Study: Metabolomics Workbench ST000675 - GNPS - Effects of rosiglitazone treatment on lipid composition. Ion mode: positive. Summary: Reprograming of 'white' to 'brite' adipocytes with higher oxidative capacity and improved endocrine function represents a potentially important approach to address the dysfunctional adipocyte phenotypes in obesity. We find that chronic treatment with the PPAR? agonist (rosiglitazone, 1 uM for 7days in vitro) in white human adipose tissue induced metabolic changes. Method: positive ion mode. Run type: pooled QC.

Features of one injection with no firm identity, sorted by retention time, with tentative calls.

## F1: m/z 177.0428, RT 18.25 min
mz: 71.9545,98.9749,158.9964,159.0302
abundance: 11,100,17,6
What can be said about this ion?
Likely metal adduct ion.

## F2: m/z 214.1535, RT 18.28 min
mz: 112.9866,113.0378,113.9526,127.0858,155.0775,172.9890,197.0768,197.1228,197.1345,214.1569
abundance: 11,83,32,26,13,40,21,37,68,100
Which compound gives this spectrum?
Tentative composition C10H20N3O2+. A better scan would help confirm this.

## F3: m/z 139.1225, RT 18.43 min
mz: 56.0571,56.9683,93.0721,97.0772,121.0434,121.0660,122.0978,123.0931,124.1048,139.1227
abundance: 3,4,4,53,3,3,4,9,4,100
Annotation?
Tentative composition C8H15N2+. This spectrum alone may not be enough to confirm it.
Peak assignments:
- 97.0772 C5H9N2+ loss of C3H6
- 122.0978 C8H12N+ loss of NH3
- 123.0931 C7H11N2+ loss of CH4
- 139.1227 precursor

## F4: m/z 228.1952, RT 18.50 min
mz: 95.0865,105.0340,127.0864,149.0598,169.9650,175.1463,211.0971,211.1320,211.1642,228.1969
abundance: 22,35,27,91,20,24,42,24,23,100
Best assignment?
Tentative composition C13H26NO2+. A better scan would help confirm this.
